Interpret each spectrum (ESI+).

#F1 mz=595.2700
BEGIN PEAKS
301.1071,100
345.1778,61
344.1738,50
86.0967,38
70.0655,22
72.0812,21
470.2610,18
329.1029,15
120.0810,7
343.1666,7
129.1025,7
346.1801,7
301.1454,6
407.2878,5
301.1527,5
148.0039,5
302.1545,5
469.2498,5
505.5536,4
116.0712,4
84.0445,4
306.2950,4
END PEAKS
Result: Fragments with one fitting formula: 129.1025 C6H13N2O+, 120.0810 C8H10N+, 86.0967 C5H12N+, 72.0812 C4H10N+, 70.0655 C4H8N+. Observed at 4.0 min.

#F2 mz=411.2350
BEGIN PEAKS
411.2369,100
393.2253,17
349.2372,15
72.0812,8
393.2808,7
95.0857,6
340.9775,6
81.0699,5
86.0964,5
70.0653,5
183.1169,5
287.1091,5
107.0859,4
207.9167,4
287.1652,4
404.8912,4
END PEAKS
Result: Precursor loses H2O to 393.2253. Fragments with one fitting formula: 107.0859 C8H11+, 95.0857 C7H11+, 86.0964 C5H12N+, 81.0699 C6H9+, 72.0812 C4H10N+, 70.0653 C4H8N+. Observed at 4.0 min.

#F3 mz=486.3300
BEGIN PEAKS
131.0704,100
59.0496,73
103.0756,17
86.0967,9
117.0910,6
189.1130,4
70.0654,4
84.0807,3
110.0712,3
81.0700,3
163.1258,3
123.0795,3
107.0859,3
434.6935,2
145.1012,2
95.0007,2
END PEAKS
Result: Fragments with one fitting formula: 131.0704 C6H11O3+, 103.0756 C5H11O2+, 86.0967 C5H12N+, 59.0496 C3H7O+. Observed at 4.0 min.

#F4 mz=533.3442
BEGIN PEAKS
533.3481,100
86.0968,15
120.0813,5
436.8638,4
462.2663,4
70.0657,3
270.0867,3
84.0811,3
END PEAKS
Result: Fragments with one fitting formula: 120.0813 C8H10N+, 86.0968 C5H12N+, 84.0811 C5H10N+, 70.0657 C4H8N+. Observed at 4.0 min.

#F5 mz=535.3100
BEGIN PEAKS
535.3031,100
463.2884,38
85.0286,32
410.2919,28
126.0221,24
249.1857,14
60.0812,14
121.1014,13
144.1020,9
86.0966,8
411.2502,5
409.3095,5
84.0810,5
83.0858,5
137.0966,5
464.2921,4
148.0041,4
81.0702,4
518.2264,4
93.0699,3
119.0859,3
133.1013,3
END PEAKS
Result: Fragments with one fitting formula: 137.0966 C9H13O+, 133.1013 C10H13+, 121.1014 C9H13+, 119.0859 C9H11+, 93.0699 C7H9+, 86.0966 C5H12N+, 85.0286 C4H5O2+, 84.0810 C5H10N+, 83.0858 C6H11+, 81.0702 C6H9+, 60.0812 C3H10N+. Observed at 4.1 min.

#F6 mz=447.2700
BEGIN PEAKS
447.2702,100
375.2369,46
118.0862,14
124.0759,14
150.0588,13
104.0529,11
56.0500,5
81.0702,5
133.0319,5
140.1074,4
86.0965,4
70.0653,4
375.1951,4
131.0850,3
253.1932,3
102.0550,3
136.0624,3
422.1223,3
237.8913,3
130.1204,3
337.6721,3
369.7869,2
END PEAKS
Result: Fragments with one fitting formula: 140.1074 C8H14NO+, 131.0850 C10H11+, 124.0759 C7H10NO+, 118.0862 C5H12NO2+, 102.0550 C4H8NO2+, 86.0965 C5H12N+, 81.0702 C6H9+, 70.0653 C4H8N+, 56.0500 C3H6N+. Observed at 3.9 min.

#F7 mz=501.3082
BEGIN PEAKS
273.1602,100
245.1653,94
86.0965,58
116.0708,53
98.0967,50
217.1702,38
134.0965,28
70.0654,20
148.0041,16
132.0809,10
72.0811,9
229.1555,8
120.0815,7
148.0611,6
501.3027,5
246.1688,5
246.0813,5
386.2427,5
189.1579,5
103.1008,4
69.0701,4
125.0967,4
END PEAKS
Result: Fragments with one fitting formula: 134.0965 C9H12N+, 132.0809 C9H10N+, 120.0815 C8H10N+, 116.0708 C5H10NO2+, 98.0967 C6H12N+, 86.0965 C5H12N+, 72.0811 C4H10N+, 70.0654 C4H8N+. Observed at 4.0 min.

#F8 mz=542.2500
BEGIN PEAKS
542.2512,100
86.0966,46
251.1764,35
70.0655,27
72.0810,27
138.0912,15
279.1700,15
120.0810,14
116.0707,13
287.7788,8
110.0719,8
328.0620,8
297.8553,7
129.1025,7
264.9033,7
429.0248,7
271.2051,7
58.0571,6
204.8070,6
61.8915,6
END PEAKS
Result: Tentative formulas, best first: C28H36N3O8+ 0.08. Fragments with one fitting formula: 129.1025 C6H13N2O+, 120.0810 C8H10N+, 116.0707 C5H10NO2+, 86.0966 C5H12N+, 72.0810 C4H10N+, 70.0655 C4H8N+. Observed at 4.0 min.

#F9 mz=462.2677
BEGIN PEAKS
126.0221,100 = C2H8NO3S+
462.2672,76 = C26H40NO4S+ precursor
337.2529,75 = C24H33O+ loss of C2H7NO3S
319.2424,42 = C24H31+ loss of C2H9NO4S
209.1329,38 = C16H17+
227.1436,35 = C16H19O+
208.0640,30 = C7H14NO4S+
159.1172,22 = C12H15+
199.1482,21 = C15H19+
213.1637,17 = C16H21+
227.1783,14
145.1013,13 = C11H13+
107.0856,12 = C8H11+
185.1328,12 = C14H17+
157.1016,11 = C12H13+
241.1954,11 = C18H25+
81.0701,10 = C6H9+
338.2561,9
225.1640,9 = C17H21+
133.1013,9 = C10H13+
161.1329,9 = C12H17+
183.1167,8 = C14H15+
END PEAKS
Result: Tentative composition C26H40NO4S+. Observed at 4.0 min.

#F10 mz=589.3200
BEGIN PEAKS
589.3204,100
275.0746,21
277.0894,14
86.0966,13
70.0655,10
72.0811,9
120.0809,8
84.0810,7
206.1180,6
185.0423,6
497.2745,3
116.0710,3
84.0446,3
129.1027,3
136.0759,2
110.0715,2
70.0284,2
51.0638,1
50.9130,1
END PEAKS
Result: Fragments with one fitting formula: 136.0759 C8H10NO+, 129.1027 C6H13N2O+, 120.0809 C8H10N+, 116.0710 C5H10NO2+, 110.0715 C5H8N3+, 86.0966 C5H12N+, 84.0810 C5H10N+, 84.0446 C4H6NO+, 72.0811 C4H10N+, 70.0655 C4H8N+, 70.0284 C3H4NO+. Observed at 3.9 min.

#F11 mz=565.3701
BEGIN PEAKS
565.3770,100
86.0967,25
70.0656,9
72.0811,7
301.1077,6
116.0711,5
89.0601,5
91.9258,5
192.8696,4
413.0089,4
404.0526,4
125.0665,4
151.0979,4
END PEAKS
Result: Fragments with one fitting formula: 116.0711 C5H10NO2+, 89.0601 C4H9O2+, 86.0967 C5H12N+, 72.0811 C4H10N+, 70.0656 C4H8N+. Observed at 4.1 min.

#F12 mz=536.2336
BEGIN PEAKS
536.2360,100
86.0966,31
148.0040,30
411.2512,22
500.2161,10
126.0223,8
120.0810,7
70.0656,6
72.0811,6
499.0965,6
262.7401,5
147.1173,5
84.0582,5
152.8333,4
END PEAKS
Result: Fragments with one fitting formula: 147.1173 C11H15+, 120.0810 C8H10N+, 86.0966 C5H12N+, 72.0811 C4H10N+, 70.0656 C4H8N+. Observed at 4.0 min.

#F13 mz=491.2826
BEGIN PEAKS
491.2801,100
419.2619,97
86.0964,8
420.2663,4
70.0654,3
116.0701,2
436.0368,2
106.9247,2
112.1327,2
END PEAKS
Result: Fragments with one fitting formula: 86.0964 C5H12N+. Observed at 4.0 min.

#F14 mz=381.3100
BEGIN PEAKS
72.0811,100 = C4H10N+
89.1075,62 = C4H13N2+
363.3015,42 = C22H39N2O2+ loss of H2O
381.3125,20 = C22H41N2O3+ precursor
346.2737,19 = C22H36NO2+ loss of H2O + NH3
229.1957,11
59.0496,10 = C3H7O+
95.0857,10 = C7H11+
98.0602,10 = C5H8NO+
81.0701,9 = C6H9+
257.1901,8
67.0547,8 = C5H7+
247.2051,7 = C17H27O+ loss of C5H14N2O2
107.0853,6 = C8H11+
328.2646,4 = C22H34NO+ loss of 2 H2O + NH3
69.0703,4
228.0484,4
292.2278,4
70.0654,4
145.1017,4
91.0545,4
131.0854,3
END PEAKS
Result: C22H41N2O3+; most likely C22H40N2O3 as [M+H]+. No structure assigned. Observed at 4.0 min.
Structure candidates for C22H40N2O3 [M+H]+, most likely first: CCCCCC(O)C=CC1CCC(=O)C1CCCCC(=O)NCCCCN (in silico): 0.11; none of these: 0.89

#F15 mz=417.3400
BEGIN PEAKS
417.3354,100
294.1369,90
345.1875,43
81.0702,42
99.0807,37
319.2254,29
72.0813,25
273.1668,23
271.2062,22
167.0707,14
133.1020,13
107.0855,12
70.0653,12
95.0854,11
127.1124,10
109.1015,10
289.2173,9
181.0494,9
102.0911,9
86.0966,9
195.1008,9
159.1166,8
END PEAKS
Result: Fragments with one fitting formula: 159.1166 C12H15+, 133.1020 C10H13+, 127.1124 C8H15O+, 109.1015 C8H13+, 107.0855 C8H11+, 99.0807 C6H11O+, 95.0854 C7H11+, 86.0966 C5H12N+, 81.0702 C6H9+, 72.0813 C4H10N+, 70.0653 C4H8N+. Observed at 3.9 min.

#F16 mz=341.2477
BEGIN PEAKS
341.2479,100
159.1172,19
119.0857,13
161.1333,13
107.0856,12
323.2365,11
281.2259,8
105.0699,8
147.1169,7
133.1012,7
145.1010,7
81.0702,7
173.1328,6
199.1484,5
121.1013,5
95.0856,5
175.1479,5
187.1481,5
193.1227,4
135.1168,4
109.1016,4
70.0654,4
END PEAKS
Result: Precursor loses C2H4O2 to 281.2259. Fragments with one fitting formula: 173.1328 C13H17+, 161.1333 C12H17+, 159.1172 C12H15+, 147.1169 C11H15+, 145.1010 C11H13+, 135.1168 C10H15+, 133.1012 C10H13+, 121.1013 C9H13+, 119.0857 C9H11+, 109.1016 C8H13+, 107.0856 C8H11+, 105.0699 C8H9+, 95.0856 C7H11+, 81.0702 C6H9+, 70.0654 C4H8N+. Observed at 4.1 min.

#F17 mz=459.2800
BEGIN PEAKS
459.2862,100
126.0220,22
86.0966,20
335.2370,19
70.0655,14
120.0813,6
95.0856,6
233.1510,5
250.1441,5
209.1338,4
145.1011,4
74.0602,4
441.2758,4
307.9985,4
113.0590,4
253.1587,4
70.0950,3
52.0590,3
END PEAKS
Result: Fragments with one fitting formula: 145.1011 C11H13+, 120.0813 C8H10N+, 95.0856 C7H11+, 86.0966 C5H12N+, 74.0602 C3H8NO+, 70.0655 C4H8N+. Observed at 4.0 min.

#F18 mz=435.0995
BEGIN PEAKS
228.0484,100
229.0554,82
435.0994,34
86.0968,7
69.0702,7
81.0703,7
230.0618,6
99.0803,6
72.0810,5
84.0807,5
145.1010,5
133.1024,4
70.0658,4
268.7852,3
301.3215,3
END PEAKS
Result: Tentative formulas, best first: C14H19N4O12+ 0.46. Fragments with one fitting formula: 86.0968 C5H12N+, 84.0807 C5H10N+, 81.0703 C6H9+, 72.0810 C4H10N+, 69.0702 C5H9+. Observed at 4.1 min.

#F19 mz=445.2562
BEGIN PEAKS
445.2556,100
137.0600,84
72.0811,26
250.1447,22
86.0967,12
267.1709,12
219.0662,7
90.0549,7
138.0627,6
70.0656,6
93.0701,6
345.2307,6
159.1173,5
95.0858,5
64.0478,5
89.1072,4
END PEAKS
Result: Tentative formulas, best first: C22H33N6O4+ 0.16. Fragments with one fitting formula: 159.1173 C12H15+, 95.0858 C7H11+, 93.0701 C7H9+, 90.0549 C3H8NO2+, 89.1072 C4H13N2+, 86.0967 C5H12N+, 72.0811 C4H10N+, 70.0656 C4H8N+. Observed at 4.1 min.

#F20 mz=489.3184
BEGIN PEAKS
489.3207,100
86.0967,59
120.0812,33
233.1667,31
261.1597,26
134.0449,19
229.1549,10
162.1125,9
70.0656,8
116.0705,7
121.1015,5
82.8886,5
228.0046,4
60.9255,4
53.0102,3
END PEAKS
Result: Fragments with one fitting formula: 121.1015 C9H13+, 120.0812 C8H10N+, 116.0705 C5H10NO2+, 86.0967 C5H12N+, 70.0656 C4H8N+. Observed at 3.9 min.

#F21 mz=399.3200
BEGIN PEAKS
381.3124,100 = C22H41N2O3+ loss of H2O
363.3001,91 = C22H39N2O2+ loss of 2 H2O
72.0811,87 = C4H10N+
399.3238,62 = C22H43N2O4+ precursor
70.0656,33 = C4H8N+
81.0699,27 = C6H9+
346.2750,25 = C22H36NO2+ loss of 2 H2O + NH3
95.0857,22 = C7H11+
93.0699,21 = C7H9+
255.2105,21 = C19H27+ loss of C3H16N2O4
159.1163,20 = C12H15+
86.0968,20 = C5H12N+
317.2097,19
69.0703,18 = C5H9+
109.1015,17 = C8H13+
156.1011,17
163.1489,15 = C12H19+
56.9362,12
55.0549,12 = C4H7+
50.0468,11
END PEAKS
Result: C22H43N2O4+; most likely C22H42N2O4 as [M+H]+. No structure assigned. Observed at 4.0 min.

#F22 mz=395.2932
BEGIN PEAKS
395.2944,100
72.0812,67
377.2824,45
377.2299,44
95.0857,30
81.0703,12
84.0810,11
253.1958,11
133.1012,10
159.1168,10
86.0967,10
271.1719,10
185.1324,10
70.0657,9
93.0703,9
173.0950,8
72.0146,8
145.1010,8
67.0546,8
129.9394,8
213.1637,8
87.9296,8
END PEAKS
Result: Precursor loses H2O to 377.2824. Fragments with one fitting formula: 159.1168 C12H15+, 145.1010 C11H13+, 133.1012 C10H13+, 95.0857 C7H11+, 93.0703 C7H9+, 86.0967 C5H12N+, 84.0810 C5H10N+, 81.0703 C6H9+, 72.0812 C4H10N+, 70.0657 C4H8N+, 67.0546 C5H7+. Observed at 3.9 min.

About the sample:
Organism or sample type: Mus musculus
Acquired on: Q Exactive
Sample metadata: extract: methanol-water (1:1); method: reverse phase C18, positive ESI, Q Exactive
Title: ABX 3D Mouse Plates 1-16
Accession: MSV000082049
